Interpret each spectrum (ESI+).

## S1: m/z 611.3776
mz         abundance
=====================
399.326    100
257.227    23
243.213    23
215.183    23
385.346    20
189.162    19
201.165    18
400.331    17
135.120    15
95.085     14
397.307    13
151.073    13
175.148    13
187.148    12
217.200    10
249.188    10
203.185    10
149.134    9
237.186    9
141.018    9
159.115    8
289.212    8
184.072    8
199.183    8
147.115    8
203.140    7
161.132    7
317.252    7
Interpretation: C33H55O10+; most likely C33H54O10 as [M+H]+. No structure assigned. Likely class: Steroids and steroid derivatives. RT = 373 s.
Possible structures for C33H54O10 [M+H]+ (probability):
  0.15 CC(CCCC(C)C1CCC2C3C(O)CC4CC(OC5OC(C(=O)O)C(O)C(O)C5O)CCC4(C)C3CCC12C)C(=O)O (in silico)
  0.06 CCC1C(O)C2C3CCC(C(C)CCC(=O)O)C3(C)CCC2C2(C)CCC(OC3OC(C(=O)O)C(O)C(O)C3O)CC12C
  0.79 none of these
Peak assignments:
  399.326 C27H43O2+
  397.307 C27H41O2+
  385.346 C27H45O+
  317.252 C21H33O2+
  257.227 C19H29+
  243.213 C18H27+
  237.186 C15H25O2+
  201.165 C15H21+
  187.148 C14H19+
  175.148 C13H19+
  161.132 C12H17+
  149.134 C11H17+
  141.018 C6H5O4+
  95.085 C7H11+

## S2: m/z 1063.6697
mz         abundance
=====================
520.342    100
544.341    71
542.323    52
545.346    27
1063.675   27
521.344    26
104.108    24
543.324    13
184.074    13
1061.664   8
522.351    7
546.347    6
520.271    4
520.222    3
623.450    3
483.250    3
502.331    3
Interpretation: Tentative composition C52H100N2NaO14P2+. The selected precursor is its M+2 isotope peak. RT = 388 s

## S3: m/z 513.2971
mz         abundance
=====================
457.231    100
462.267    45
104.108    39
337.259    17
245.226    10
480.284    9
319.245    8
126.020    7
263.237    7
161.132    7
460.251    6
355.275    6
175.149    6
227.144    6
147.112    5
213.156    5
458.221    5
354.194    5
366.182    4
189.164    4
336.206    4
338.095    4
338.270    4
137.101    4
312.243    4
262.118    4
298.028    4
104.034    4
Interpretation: Precursor loses C4H8 to 457.231. Small ions: 147.112 C6H15N2O2+, 104.108 C5H14NO+. Tentative formulas, best first: C29H41N2O6+ 0.11. RT = 376 s

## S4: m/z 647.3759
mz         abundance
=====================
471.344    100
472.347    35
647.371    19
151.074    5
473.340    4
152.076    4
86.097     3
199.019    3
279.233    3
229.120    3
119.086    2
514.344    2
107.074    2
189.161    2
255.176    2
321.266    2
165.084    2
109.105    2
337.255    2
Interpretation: C34H56NaO10+; most likely C34H56O10 as [M+Na]+. No structure assigned. RT = 391 s.
Peak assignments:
  647.371 C34H56NaO10+ precursor
  471.344 C28H48NaO4+ (C6H8O6 lost)

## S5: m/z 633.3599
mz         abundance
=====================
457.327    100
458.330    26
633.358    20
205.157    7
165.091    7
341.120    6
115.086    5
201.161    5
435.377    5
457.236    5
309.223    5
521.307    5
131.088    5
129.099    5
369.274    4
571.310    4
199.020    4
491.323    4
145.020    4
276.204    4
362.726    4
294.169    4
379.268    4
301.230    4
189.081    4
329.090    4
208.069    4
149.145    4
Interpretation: Tentative composition C33H54NaO10+. A better scan would help confirm this. RT = 380 s.
Peak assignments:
  633.358 C33H54NaO10+ precursor
  457.327 C27H46NaO4+ (C6H8O6 lost)
  369.274 C23H38NaO2+
  309.223 C22H29O+
  165.091 C10H13O2+

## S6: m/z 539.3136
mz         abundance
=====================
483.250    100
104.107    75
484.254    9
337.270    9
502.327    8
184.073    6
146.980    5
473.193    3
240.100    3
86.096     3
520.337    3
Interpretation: Precursor loses C4H8 to 483.250. Small ions: 104.107 C5H14NO+. RT = 388 s

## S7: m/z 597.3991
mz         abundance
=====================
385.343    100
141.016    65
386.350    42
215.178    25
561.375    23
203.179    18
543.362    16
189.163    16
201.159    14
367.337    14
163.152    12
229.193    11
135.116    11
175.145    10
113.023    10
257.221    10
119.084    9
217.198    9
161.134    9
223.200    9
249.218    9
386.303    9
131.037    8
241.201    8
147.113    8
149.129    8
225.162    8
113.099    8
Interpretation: C33H57O9+; most likely C33H56O9 as [M+H]+. No structure assigned. RT = 374 s.
Peak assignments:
  561.375 C33H53O7+ (2 H2O lost)
  385.343 C27H45O+
  367.337 C27H43+
  225.162 C17H21+
  217.198 C16H25+
  215.178 C16H23+
  203.179 C15H23+
  189.163 C14H21+
  161.134 C12H17+
  135.116 C10H15+
  119.084 C9H11+
  113.023 C5H5O3+

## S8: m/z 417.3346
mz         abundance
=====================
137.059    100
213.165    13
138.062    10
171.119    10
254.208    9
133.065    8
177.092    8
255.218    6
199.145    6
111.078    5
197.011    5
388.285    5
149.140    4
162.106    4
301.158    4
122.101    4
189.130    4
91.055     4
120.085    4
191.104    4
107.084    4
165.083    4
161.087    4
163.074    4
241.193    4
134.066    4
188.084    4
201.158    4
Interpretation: Tentative composition C27H45O3+. The call may need more than this one scan. RT = 380 s.
Possible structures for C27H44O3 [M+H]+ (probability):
  0.24 Tigogenin, CC1CCC2(OC1)OC1CC3C4CCC5CC(O)CCC5(C)C4CCC3(C)C1C2C
  0.11 CC1CCC2(OC1)OC1CC3C4CCC5CCC(O)CC5(C)C4CCC3(C)C1C2C
  0.06 CC1=C(CCC(C)CO)OC2CC3C4CCC5CC(O)CCC5(C)C4CCC3(C)C12
  0.05 CC1CCC2(OC1)OC1CC3C4CCC5CCCCC5(C)C4CC(O)C3(C)C1C2C
  0.03 CC1COC2(CC3C(CC4C5CCC6CC(O)CCC6(C)C5CCC34C)O2)C(C)C1
  0.51 none of these
Peak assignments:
  213.165 C16H21+
  177.092 C11H13O2+
  137.059 C8H9O2+
  133.065 C9H9O+
  91.055 C7H7+

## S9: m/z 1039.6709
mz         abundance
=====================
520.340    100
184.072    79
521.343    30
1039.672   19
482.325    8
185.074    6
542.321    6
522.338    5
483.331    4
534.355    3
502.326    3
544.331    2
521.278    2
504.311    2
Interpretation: Tentative composition C52H101N2O14P2+. Much of the strong signal is not assigned to this ion. RT = 381 s

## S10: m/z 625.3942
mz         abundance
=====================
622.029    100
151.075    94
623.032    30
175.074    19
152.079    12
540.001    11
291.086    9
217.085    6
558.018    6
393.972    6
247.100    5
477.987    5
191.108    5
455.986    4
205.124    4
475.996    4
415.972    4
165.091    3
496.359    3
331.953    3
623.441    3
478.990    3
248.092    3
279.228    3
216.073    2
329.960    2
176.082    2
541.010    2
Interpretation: Tentative composition C34H57O10+. A better scan would help confirm this. Much of the strong signal is not assigned to this ion. RT = 391 s

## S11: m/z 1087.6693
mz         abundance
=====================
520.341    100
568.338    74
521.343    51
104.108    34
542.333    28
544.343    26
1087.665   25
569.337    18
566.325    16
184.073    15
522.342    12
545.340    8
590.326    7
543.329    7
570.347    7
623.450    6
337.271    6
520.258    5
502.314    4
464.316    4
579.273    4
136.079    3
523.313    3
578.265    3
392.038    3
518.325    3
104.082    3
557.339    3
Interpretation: Tentative composition C56H101N2O14P2+. A better scan would help confirm this. Much of the strong signal is not assigned to this ion. RT = 388 s

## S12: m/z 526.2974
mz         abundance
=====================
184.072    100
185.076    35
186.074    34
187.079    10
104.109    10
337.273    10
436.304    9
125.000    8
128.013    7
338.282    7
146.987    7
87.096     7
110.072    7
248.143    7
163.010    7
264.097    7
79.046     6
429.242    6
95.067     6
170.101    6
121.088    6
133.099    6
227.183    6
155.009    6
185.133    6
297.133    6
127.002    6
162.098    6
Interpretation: A weak lead: LPE 22:6, C27H44NO7P, [M+H]+. A better scan would help confirm this. RT = 382 s.
Peak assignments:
  429.242 C22H38O6P+ (C5H7NO lost)
  337.273 C21H37O3+ (C6H8NO4P lost)
  185.133 C14H17+
  184.072 C5H15NO4P+
  155.009 C3H8O5P+
  127.002 C5H3O4+
  125.000 C2H6O4P+
  121.088 C5H13O3+
  104.109 C5H14NO+

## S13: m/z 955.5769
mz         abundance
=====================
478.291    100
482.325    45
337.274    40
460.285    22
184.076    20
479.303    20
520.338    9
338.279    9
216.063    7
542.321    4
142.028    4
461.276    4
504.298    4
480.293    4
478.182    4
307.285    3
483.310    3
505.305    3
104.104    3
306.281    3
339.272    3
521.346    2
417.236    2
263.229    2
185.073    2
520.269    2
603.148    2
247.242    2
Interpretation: Tentative composition C46H89N2O14P2+. RT = 383 s.
Peak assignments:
  216.063 C5H15NO6P+
  184.076 C12H10NO+

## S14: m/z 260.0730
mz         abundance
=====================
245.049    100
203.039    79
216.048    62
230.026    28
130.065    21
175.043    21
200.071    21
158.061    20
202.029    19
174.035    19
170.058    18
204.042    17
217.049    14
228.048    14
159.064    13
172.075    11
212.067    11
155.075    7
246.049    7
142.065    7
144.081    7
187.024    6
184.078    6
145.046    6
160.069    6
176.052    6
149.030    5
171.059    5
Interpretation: C14H14NO2S+; most likely C14H13NO2S as [M+H]+. No structure assigned. RT = 373 s.
Peak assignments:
  230.026 C12H8NO2S+ (C2H6 lost)
  228.048 C13H10NOS+ (CH4O lost)
  216.048 C12H10NOS+ (C2H4O lost)
  200.071 C12H10NO2+ (C2H4S lost)
  176.052 C10H10NS+ (C4H4O2 lost)
  172.075 C11H10NO+ (C3H4OS lost)
  170.058 C11H8NO+ (C3H6OS lost)
  158.061 C10H8NO+ (C4H6OS lost)
  144.081 C10H10N+ (C4H4O2S lost)
  142.065 C10H8N+ (C4H6O2S lost)
  130.065 C9H8N+ (C5H6O2S lost)

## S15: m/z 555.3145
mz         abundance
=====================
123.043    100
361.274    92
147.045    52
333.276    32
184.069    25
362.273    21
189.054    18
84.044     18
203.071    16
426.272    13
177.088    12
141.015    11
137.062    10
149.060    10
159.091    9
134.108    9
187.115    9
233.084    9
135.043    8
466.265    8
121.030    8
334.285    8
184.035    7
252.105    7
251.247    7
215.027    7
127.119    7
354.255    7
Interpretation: C29H47O10+; most likely C29H46O10 as [M+H]+. No structure assigned. A better scan would help confirm this. RT = 381 s.
Peak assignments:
  361.274 C23H37O3+ (C6H10O7 lost)
  203.071 C12H11O3+
  189.054 C11H9O3+
  149.060 C9H9O2+
  147.045 C9H7O2+
  135.043 C8H7O2+
  123.043 C7H7O2+
  121.030 C7H5O2+

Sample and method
Species: Mus musculus
MS platform: maXis
Treatment: vehicle gavage
Method: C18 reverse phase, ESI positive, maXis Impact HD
Health: healthy
Material: jejunum
Background: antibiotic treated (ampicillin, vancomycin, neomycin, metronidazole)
Extract: methanol-water (7:3)
Project: Antibiotic Mice All Tissue
Accession: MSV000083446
